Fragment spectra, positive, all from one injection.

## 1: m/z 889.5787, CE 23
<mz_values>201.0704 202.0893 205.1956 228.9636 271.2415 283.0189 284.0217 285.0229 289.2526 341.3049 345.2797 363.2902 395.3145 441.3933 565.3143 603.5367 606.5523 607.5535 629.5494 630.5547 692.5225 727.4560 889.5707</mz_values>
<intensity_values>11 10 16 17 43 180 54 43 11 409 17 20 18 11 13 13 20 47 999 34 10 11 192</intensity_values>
<ann>"" "" "" "" "C20H31+" "" "" "" "" "C21H41O3+" "" "" "" "" "" "" "" "" "C41H73O4+" "" "" "" "C47H86O13P+ (precursor)"</ann>
-> A weak lead: PI 38:3, C47H85O13P, [M+H]+. Confidence 0.64. Observed at 7.0 min.

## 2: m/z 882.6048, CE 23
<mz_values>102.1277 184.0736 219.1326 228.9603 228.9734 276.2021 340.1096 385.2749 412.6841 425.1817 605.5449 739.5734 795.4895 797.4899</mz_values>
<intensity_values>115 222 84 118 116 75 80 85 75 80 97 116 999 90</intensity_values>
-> Ion formula C45H89NO13P+; adduct and structure open. Another ion of the same compound would help confirm this. Observed at 7.0 min.

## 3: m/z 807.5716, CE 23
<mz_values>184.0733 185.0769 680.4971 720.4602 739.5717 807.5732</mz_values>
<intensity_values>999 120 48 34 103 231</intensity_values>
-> Probably PC 38:6, C46H80NO8P, as [M+H]+. What was isolated is the M+1 isotope of that ion. Confidence 0.84. Observed at 7.0 min.

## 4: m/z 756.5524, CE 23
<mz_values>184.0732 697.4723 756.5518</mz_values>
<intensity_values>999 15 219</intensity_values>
<ann>"C5H15NO4P+" "" "C42H79NO8P+ (precursor)"</ann>
-> Ion C42H79NO8P+, likely [M+H]+ of C42H78NO8P; structure open. Class: Glycerophospholipids. Confidence 0.90. Observed at 7.0 min.

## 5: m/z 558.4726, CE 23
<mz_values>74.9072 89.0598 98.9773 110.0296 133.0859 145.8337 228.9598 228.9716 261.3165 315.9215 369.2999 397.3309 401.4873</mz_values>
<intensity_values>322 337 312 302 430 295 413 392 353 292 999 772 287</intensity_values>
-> Best ion formula, uncertain: C32H64NO6+. Observed at 7.0 min.

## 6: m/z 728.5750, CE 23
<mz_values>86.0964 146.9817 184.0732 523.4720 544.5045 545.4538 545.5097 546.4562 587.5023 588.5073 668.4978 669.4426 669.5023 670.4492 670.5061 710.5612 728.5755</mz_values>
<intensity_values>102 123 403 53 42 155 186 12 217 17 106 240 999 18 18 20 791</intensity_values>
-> Best ion formula, uncertain: C39H81N2NaO6P+. What was isolated is the M+1 isotope of that ion. Observed at 7.0 min.

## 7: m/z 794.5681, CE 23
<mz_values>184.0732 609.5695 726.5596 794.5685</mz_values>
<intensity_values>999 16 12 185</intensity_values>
<ann>"C5H15NO4P+" "" "" "C45H81NO8P+ (precursor)"</ann>
-> Ion C45H81NO8P+, likely [M+H]+ of C45H80NO8P; structure open. Class: Glycerophospholipids. Confidence 0.82. Observed at 7.1 min.

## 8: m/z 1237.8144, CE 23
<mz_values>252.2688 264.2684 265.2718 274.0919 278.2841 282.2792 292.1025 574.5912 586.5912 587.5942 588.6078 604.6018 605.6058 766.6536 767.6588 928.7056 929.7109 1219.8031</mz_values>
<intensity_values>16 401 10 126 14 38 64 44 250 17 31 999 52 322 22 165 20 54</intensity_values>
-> Ion C63H117N2O21+, likely [M+H]+ of C63H116N2O21; structure open. Much of the strong signal is not assigned to this ion. Observed at 7.1 min.

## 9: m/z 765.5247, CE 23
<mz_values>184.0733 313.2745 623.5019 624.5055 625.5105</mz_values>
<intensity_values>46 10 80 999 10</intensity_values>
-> Ion formula C43H75NO8P+; adduct and structure open. What was isolated is the M+1 isotope of that ion. Observed at 7.1 min.

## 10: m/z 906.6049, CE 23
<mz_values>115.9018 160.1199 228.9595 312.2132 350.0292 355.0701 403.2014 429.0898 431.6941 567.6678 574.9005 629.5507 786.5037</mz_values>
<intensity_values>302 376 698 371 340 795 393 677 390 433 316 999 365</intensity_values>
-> Ion formula C47H89NO13P+; adduct and structure open. A better scan would help confirm this. Observed at 7.1 min.

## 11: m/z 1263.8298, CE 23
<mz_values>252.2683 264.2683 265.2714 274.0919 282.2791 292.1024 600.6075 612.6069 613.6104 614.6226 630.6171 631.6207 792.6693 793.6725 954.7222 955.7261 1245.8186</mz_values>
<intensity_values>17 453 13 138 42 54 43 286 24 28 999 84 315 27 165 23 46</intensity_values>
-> Ion formula C65H119N2O21+; adduct and structure open. Much of the strong signal is not assigned to this ion. Observed at 7.1 min.

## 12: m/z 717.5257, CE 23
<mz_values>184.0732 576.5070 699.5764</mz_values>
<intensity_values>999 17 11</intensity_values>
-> Ion formula C39H75NO8P+; adduct and structure open. What was isolated is the M+1 isotope of that ion. Confidence 0.98. The spectrum may be mixed. Observed at 7.1 min.

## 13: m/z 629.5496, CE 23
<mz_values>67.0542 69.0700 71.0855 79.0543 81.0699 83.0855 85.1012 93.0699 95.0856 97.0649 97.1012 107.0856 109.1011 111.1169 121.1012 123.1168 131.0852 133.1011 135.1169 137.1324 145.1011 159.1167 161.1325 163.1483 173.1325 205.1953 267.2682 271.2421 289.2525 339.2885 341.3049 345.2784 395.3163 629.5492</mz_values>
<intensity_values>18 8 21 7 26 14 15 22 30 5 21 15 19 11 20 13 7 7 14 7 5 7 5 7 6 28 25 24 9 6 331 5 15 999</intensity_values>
<ann>"C5H7+" "" "C5H11+" "" "C6H9+" "C6H11+" "C6H13+" "C7H9+" "C7H11+" "" "C7H13+" "C8H11+" "C8H13+" "" "C9H13+" "C9H15+" "" "" "C10H15+" "" "" "" "" "" "" "C15H25+" "C18H35O+" "C20H31+" "" "" "C21H41O3+" "" "C24H43O4+" "C41H73O4+ (precursor)"</ann>
-> Best ion formula, uncertain: C41H73O4+. Confidence 0.74. Observed at 7.1 min.

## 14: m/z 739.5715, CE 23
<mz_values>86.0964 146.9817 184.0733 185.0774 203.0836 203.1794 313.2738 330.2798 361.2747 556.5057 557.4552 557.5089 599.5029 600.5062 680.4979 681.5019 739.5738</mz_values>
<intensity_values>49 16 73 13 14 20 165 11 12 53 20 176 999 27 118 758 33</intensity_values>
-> Best ion formula, uncertain: C40H81N2NaO6P+. A better scan would help confirm this. Observed at 7.1 min.

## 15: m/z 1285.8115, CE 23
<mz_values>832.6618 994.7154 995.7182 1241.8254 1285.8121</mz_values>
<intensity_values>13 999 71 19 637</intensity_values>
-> Ion C65H118N2NaO21+, likely [M+Na]+ of C65H118N2O21; structure open. Class: Sphingolipids. Confidence 0.85. Observed at 7.1 min.
Ranked candidates for C65H118N2O21 [M+Na]+: GM3 d18:1/24:1, CCCCCCCCC=CCCCCCCCCCCCCCC(=O)NC(COC1OC(CO)C(OC2OC(CO)C(O)C(OC3(C(=O)O)CC(O)C(NC(C)=O)C(C(O)C(O)CO)O3)C2O)C(O)C1O)C(O)C=CCCCCCCCCCCCCC (0.19); CCCCCC=CC=CCCCCCCCCCCCCC(=O)NC(COC1OC(CO)C(OC2OC(CO)C(O)C(OC3(C(=O)O)CC(O)C(NC(C)=O)C(C(O)C(O)CO)O3)C2O)C(O)C1O)C(O)CCCCCCCCCCCCCCCCC (0.06); CCCCCCC=CCCCCCCCCCC(=O)NC(COC1OC(CO)C(OC2OC(CO)C(O)C(OC3(C(=O)O)CC(O)C(NC(C)=O)C(C(O)C(O)CO)O3)C2O)C(O)C1O)C(O)C=CCCCCCCCCCCCCCCCCCCC (0.05); none of these (0.70)

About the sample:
Species: Homo sapiens
MS platform: Thermo Orbitrap Exploris 240
Study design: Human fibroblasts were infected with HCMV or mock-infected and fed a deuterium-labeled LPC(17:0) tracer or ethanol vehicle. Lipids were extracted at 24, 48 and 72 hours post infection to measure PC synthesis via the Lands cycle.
Time: 48 hours post infection
Treatment: HCMV infection (TB40/E-GFP)
Strain: HFF-hTERT fibroblasts
Material: cultured fibroblast cells
Run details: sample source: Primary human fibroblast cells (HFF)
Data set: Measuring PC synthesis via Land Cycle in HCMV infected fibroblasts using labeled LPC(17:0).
